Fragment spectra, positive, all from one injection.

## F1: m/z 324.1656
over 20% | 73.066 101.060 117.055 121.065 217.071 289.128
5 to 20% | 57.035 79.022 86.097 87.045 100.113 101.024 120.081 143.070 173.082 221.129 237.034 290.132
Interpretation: Neutral losses: H2O + NH3 to 289.128. Candidate ion formulas, none certain: C13H26NO8+ (score 0.55, explains 75%). If C13H26NO8+: peaks explained: 289.128 C13H21O7+, 121.065 C8H9O+, 117.055 C5H9O3+, 101.060 C5H9O2+. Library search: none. It comes off at 213 s.

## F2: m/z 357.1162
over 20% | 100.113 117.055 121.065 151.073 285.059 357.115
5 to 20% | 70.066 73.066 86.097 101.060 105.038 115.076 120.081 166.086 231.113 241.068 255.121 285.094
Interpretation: Small ions: 121.065 C8H9O+, 117.055 C5H9O3+, 115.076 C6H11O2+, 100.113 C6H14N+, 86.097 C5H12N+. No formula scored well. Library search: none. It comes off at 214 s.

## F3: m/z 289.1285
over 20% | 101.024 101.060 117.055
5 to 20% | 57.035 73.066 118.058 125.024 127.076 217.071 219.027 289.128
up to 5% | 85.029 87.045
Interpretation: Candidate ion formulas, none certain: C13H21O7+ (score 0.78, explains 77%). Top candidate: [M+H]+ of C13H20O7. If C13H21O7+: assigned ions: 117.055 C5H9O3+, 101.060 C5H9O2+, 101.024 C4H5O3+. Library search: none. It comes off at 215 s.

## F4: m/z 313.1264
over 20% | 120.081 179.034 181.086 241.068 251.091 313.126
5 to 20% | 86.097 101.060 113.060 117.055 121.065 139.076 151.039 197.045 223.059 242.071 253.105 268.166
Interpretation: Neutral losses: C2H4O2 to 253.105. Small ions: 121.065 C8H9O+, 120.081 C8H10N+, 113.060 C6H9O2+, 101.060 C5H9O2+, 86.097 C5H12N+. No formula scored well. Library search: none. It comes off at 215 s.

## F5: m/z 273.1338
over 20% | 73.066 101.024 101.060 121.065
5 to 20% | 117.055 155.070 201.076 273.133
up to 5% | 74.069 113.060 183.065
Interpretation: Candidate ion formulas, none certain: C13H21O6+ (score 0.64, explains 87%). Top candidate: [M+H]+ of C13H20O6. If C13H21O6+: main product ions: 121.065 C8H9O+, 101.060 C5H9O2+, 101.024 C4H5O3+, 73.066 C4H9O+. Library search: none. It comes off at 216 s.

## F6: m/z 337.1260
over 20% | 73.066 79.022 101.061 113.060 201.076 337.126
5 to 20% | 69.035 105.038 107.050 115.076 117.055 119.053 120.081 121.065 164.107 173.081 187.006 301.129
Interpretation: Small ions: 121.065 C8H9O+, 117.055 C5H9O3+, 115.076 C6H11O2+, 113.060 C6H9O2+, 101.061 C5H9O2+. No formula scored well. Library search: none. It comes off at 216 s.

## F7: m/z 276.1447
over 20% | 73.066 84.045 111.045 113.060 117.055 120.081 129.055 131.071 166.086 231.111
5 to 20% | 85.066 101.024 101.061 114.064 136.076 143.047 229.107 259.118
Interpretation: Neutral losses: C8H13NO5 to 73.066. Tentative composition C12H22NO6+. Confidence 0.60. It comes off at 216 s.

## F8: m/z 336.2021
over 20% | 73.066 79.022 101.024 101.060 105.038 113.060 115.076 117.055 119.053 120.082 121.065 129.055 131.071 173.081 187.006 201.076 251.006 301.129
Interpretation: Small ions: 117.055 C5H9O3+, 115.076 C6H11O2+, 113.060 C6H9O2+, 101.060 C5H9O2+, 73.066 C4H9O+. No formula scored well. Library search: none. It comes off at 216 s.

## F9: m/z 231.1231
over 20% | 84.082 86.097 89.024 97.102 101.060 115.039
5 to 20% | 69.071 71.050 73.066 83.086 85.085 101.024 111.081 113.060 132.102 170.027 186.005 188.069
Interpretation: Neutral losses: C6H10O5 to 69.071. Small ions: 115.039 C5H7O3+, 97.102 C7H13+, 89.024 C3H5O3+, 86.097 C5H12N+, 84.082 C5H10N+. No formula scored well. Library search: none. It comes off at 217 s.

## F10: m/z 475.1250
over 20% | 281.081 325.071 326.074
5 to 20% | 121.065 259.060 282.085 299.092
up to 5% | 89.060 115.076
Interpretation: Neutral losses: C6H8O6 to 299.092. Small ions: 121.065 C8H9O+. No formula scored well. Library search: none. It comes off at 217 s.

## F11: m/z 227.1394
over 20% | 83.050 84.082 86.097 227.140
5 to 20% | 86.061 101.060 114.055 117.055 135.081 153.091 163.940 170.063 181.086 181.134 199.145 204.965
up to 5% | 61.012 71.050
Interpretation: Fragments: 153.091 C9H13O2+, 135.081 C9H11O+, 86.097 C5H12N+, 86.061 C4H8NO+, 84.082 C5H10N+, 83.050 C5H7O+. C11H19N2O3+; most likely C11H18N2O3 as [M+H]+. No structure assigned. Likely class: Carboxylic acids and derivatives. Confidence 0.77. It comes off at 217 s.

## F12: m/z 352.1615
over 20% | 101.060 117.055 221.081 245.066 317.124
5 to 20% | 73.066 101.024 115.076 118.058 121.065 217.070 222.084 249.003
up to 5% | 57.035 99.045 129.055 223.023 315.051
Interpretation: Tentative composition C14H26NO9+. Confidence 0.65. It comes off at 218 s.

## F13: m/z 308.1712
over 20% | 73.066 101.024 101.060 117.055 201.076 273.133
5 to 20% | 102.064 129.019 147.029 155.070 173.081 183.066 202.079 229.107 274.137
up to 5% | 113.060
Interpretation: Tentative composition C13H26NO7+. Confidence 0.65. It comes off at 218 s.

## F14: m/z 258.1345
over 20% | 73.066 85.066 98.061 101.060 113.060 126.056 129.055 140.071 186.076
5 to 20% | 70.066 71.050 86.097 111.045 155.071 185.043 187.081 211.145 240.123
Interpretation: Tentative composition C12H20NO5+. Confidence 0.79. It comes off at 218 s.

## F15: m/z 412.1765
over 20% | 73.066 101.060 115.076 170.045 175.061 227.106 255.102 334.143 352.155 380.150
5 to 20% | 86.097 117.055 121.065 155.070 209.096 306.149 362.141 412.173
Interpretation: Neutral losses: C2H4O2 to 352.155. Tentative composition C23H26NO6+. Another ion of the same compound would help confirm this. Confidence 0.58. It comes off at 220 s.

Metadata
Species: Fusarium fujikuroi
MS platform: Q Exactive
Sample metadata: treatment: unconditioned medium control; material: culture extract; medium: low-nitrogen ICI medium (6 mM NH4NO3)
Project: Fusarium
